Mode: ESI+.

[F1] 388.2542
S above 30% of base peak:
89.0600 [C4H9O2+ from *CCOCCO] 133.0858 [C6H13O3+ from *CCOCCOCCO] 177.1117 [C8H17O4+ from *CCOCCOCCOCCO]
M 5-30%:
134.0893 205.0906 327.1997 [C14H31O8+ from *OCCOCCOCCOCCOCCOCCOCCO] 371.2271 [C16H35O9+ (NH3 lost)]
W below 5%:
87.0446 90.0639 195.1220 221.1378 239.1476 283.1737
Interpretation: Likely Octaethylene glycol, OCCOCCOCCOCCOCCOCCOCCOCCO (C16H34O9, [M+NH4]+). Class: Organooxygen compounds. Eluted at 3.0 min.
Chance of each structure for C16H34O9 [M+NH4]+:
Octaethylene glycol, OCCOCCOCCOCCOCCOCCOCCOCCO: 89%
other: 11%

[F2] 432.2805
S above 30% of base peak:
89.0598 [C4H9O2+ from *CCOCCO] 133.0857 [C6H13O3+ from *CCOCCOCCO] 177.1117 [C8H17O4+ from *CCOCCOCCOCCO]
M 5-30%:
134.0892 415.2535 [C18H39O10+ (NH3 lost)]
W below 5%:
87.0440 90.0634 131.0697 175.0963 178.1152 221.1378 [C10H21O5+ from *CCOCCOCCOCCOCCO] 227.1042 371.2273 416.2566
Interpretation: Likely Nonaethylene glycol, OCCOCCOCCOCCOCCOCCOCCOCCOCCO (C18H38O10, [M+NH4]+). Class: Organooxygen compounds. Eluted at 3.1 min.
Chance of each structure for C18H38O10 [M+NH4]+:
Nonaethylene glycol, OCCOCCOCCOCCOCCOCCOCCOCCOCCO: 88%
other: 12%

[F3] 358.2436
S above 30% of base peak:
89.0598 [C4H9O2+] 103.0751 [C5H11O2+] 133.0859 [C6H13O3+] 340.2580
M 5-30%:
87.0448 [C4H7O2+] 100.1121 147.1012 [C7H15O3+] 177.1098 196.1687 [C12H22NO+ (C3H14O7 lost)] 213.1966 226.1908 322.2491 323.2516 341.2179 341.2693
W below 5%:
59.0517 90.0648 104.0765 114.0908 126.0882 131.0698 134.0895 182.1542 197.1720 209.1635 210.1470 214.1975 223.1438
Interpretation: Tentatively COCCOCCOCCOCCOCCOCCOCCO (C15H32O8, [M+NH4]+). Class: Organooxygen compounds. Eluted at 3.2 min.
Chance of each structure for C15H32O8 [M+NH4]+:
COCCOCCOCCOCCOCCOCCOCCO: 60%
other: 40%

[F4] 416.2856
S above 30% of base peak:
89.0605 [C4H9O2+] 133.0861 [C6H13O3+] 177.1112 [C8H17O4+] 371.2267 [C16H35O9+ (C2H7N lost)]
M 5-30%:
134.0880 175.0533 221.1377 [C10H21O5+ (C8H21NO4 lost)] 283.1758 [C12H27O7+ (C6H15NO2 lost)] 372.2325 416.2831 [C18H42NO9+ (precursor)]
W below 5%:
135.1012 151.0951 178.1142 193.0653 327.2029
Interpretation: Ion C18H42NO9+, likely [M+NH4]+ of C18H38O9; structure open. Class: Organooxygen compounds. Eluted at 3.0 min.
Chance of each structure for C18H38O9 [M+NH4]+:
3,6,9,12,15,18,21,24-octaoxahexacosan-1-ol, CCOCCOCCOCCOCCOCCOCCOCCOCCO: 41%
other: 59%

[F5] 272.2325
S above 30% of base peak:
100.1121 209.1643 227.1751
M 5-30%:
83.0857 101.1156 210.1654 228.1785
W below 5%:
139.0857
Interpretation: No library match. Tentative formulas, best first: C14H30N3O2+ (70% of fragment height). Mass differences fit C2H7N to 227.1751. Small ions: 100.1121 C6H14N+, 83.0857 C6H11+. Eluted at 1.9 min.

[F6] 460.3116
S above 30% of base peak:
89.0600 [C4H9O2+] 133.0856 [C6H13O3+] 177.1119 [C8H17O4+] 415.2529 [C18H39O10+ (C2H7N lost)]
M 5-30%:
134.0882 178.1155 193.0655 221.1381 [C10H21O5+] 416.2553 460.3115 [C20H46NO10+ (precursor)]
W below 5%:
175.0950 195.0626 222.1433 239.1496 265.1638 283.1760 327.1995 328.2107 371.2261 372.2268
Interpretation: Tentatively PEG-10EO, CCOCCOCCOCCOCCOCCOCCOCCOCCOCCO (C20H42O10, [M+NH4]+). Class: Organooxygen compounds. Eluted at 3.1 min.
Chance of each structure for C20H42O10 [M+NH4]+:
PEG-10EO, CCOCCOCCOCCOCCOCCOCCOCCOCCOCCO: 54%
other: 46%

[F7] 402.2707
S above 30% of base peak:
89.0585 133.0855 [C6H13O3+] 145.0861 [C7H13O3+]
Interpretation: Tentatively COCCOCCOCCOCCOCCOCCOCCOCCO (C17H36O9, [M+NH4]+). This scan alone may not settle the call. Eluted at 3.2 min.
Chance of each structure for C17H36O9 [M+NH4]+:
COCCOCCOCCOCCOCCOCCOCCOCCO: 70%
other: 30%

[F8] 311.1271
S above 30% of base peak:
265.1229 [C18H17O2+ (CH2O2 lost)] 283.1330 [C18H19O3+ (CO lost)] 301.1440
M 5-30%:
148.0085 247.1118 [C18H15O+ (CH2O2 + H2O lost)] 249.1563 250.1598 266.1256 284.1347 285.1382 302.1456 311.1286 [C19H19O4+ (precursor)]
W below 5%:
84.9618 166.0143 179.0466 184.0277 199.0732 281.1171
Interpretation: Ion formula probably C19H19O4+. Eluted at 1.9 min.

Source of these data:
Source given for the study: Marine Sediment
Acquired on: impact
Material: marine reef sediment
Extract: 50% methanol
Method: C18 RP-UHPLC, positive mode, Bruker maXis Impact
Data set: SEED Sediment Samples Dec 2018
